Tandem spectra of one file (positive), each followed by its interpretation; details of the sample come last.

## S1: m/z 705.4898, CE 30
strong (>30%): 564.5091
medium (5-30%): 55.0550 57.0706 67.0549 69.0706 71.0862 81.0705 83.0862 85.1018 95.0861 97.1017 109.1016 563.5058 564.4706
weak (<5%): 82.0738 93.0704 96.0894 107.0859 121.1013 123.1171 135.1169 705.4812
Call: Ion formula probably C37H71NO9P+. What was isolated is the M+1 isotope of that ion.

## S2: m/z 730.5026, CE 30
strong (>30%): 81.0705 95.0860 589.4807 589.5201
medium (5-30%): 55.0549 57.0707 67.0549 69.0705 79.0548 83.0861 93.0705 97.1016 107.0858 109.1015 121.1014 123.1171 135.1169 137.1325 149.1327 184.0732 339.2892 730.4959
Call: Ion formula probably C39H73NO9P+. Confidence 0.83.
Peak formulas, by exact mass: 55.0549 = C4H7+ | 57.0707 = C4H9+ | 67.0549 = C5H7+ | 69.0705 = C5H9+ | 79.0548 = C6H7+ | 81.0705 = C6H9+ | 83.0861 = C6H11+ | 93.0705 = C7H9+ | 95.0860 = C7H11+ | 97.1016 = C7H13+ | 107.0858 = C8H11+ | 109.1015 = C8H13+ | 121.1014 = C9H13+ | 123.1171 = C9H15+ | 135.1169 = C10H15+ | 137.1325 = C10H17+ | 149.1327 = C11H17+ | 184.0732 = C5H15NO4P+ | 589.5201 = C38H69O4+ | 730.4959 = C39H73NO9P+ precursor

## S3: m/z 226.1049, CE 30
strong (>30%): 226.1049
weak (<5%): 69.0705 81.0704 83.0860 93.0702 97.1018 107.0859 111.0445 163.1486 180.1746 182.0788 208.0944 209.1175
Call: Composition C9H17NNaO4+; not identified further. Another ion of the same compound would help confirm this. Confidence 0.97.
Peak formulas, by exact mass: 69.0705 = C5H9+ | 81.0704 = C6H9+ | 83.0860 = C6H11+ | 93.0702 = C7H9+ | 97.1018 = C7H13+ | 107.0859 = C8H11+ | 111.0445 = C6H7O2+ | 182.0788 = C7H13NNaO3+ (C2H4O lost) | 208.0944 = C9H15NNaO3+ (H2O lost) | 226.1049 = C9H17NNaO4+ precursor

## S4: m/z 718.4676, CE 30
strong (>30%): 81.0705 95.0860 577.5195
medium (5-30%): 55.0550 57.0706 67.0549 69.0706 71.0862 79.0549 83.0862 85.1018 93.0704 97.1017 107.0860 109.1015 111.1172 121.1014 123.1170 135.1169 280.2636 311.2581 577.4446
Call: By mass alone: 135.1169 C10H15+, 123.1170 C9H15+, 121.1014 C9H13+, 111.1172 C8H15+, 109.1015 C8H13+, 107.0860 C8H11+, 97.1017 C7H13+, 95.0860 C7H11+, 93.0704 C7H9+, 85.1018 C6H13+, 83.0862 C6H11+, 81.0705 C6H9+.

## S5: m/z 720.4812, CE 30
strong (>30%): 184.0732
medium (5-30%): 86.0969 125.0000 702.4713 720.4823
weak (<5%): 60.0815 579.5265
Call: Ion formula probably C37H71NO10P+. Confidence 0.75.
Peak formulas, by exact mass: 86.0969 = C5H12N+ | 125.0000 = C2H6O4P+ | 184.0732 = C5H15NO4P+ | 702.4713 = C37H69NO9P+ (H2O lost) | 720.4823 = C37H71NO10P+ precursor

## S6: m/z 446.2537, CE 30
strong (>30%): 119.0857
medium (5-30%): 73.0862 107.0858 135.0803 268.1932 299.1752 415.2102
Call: Ion C25H36NO6+, likely [M+NH4]+ of C25H32O6; structure open. Confidence 0.88.
Ranked candidates for C25H32O6 [M+NH4]+: 0.13 Cc1ccc(C2OC(C(O)CO)C3OC(c4ccc(C)c(C)c4)OC(C)C3O2)cc1C | 0.09 Cc1ccc(C2OC3COC(c4ccc(C(C)C)cc4)OC3C(C(O)CO)O2)cc1C | 0.05 Cc1ccc(C2OCC3OC(c4ccc(C(C)C)cc4)OC(C(O)CO)C3O2)cc1C | 0.73 none of these
Peak formulas, by exact mass: 107.0858 = C8H11+ | 119.0857 = C9H11+ | 135.0803 = C9H11O+

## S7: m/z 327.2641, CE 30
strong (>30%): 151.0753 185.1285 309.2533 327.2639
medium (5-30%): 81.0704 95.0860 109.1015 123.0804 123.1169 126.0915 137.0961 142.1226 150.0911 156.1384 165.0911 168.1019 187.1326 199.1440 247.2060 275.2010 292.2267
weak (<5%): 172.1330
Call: Ion C18H35N2O3+, likely [M+H]+ of C18H34N2O3; structure open. Confidence 0.91.
Peak formulas, by exact mass: 81.0704 = C6H9+ | 95.0860 = C7H11+ | 109.1015 = C8H13+ | 123.0804 = C8H11O+ | 123.1169 = C9H15+ | 126.0915 = C7H12NO+ | 137.0961 = C9H13O+ | 142.1226 = C8H16NO+ | 150.0911 = C9H12NO+ | 151.0753 = C9H11O2+ | 156.1384 = C9H18NO+ | 165.0911 = C10H13O2+ | 168.1019 = C9H14NO2+ | 172.1330 = C9H18NO2+ | 185.1285 = C9H17N2O2+ | 199.1440 = C10H19N2O2+ | 247.2060 = C17H27O+ (CH8N2O2 lost) | 327.2639 = C18H35N2O3+ precursor

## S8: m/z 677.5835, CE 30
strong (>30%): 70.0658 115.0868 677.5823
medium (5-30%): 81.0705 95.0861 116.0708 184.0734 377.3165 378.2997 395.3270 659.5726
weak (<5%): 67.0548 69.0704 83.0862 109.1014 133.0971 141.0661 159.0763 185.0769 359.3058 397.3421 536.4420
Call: [M+H]+ of C41H76N2O5; a weak lead is CCCCCCCCC=CCCCCCCCC(=O)OC(C=CCCCCCCCC)CCCCCCC(=O)NC(CCCN)C(=O)O or something close to it. Confidence 0.52.
Ranked candidates for C41H76N2O5 [M+H]+: 0.33 CCCCCCCCC=CCCCCCCCC(=O)OC(C=CCCCCCCCC)CCCCCCC(=O)NC(CCCN)C(=O)O | 0.67 none of these
Peak formulas, by exact mass: 70.0658 = C4H8N+ | 81.0705 = C6H9+ | 95.0861 = C7H11+ | 115.0868 = C5H11N2O+ | 116.0708 = C5H10NO2+ | 359.3058 = C23H39N2O+ | 377.3165 = C23H41N2O2+ | 395.3270 = C23H43N2O3+ | 659.5726 = C41H75N2O4+ (H2O lost) | 677.5823 = C41H77N2O5+ precursor
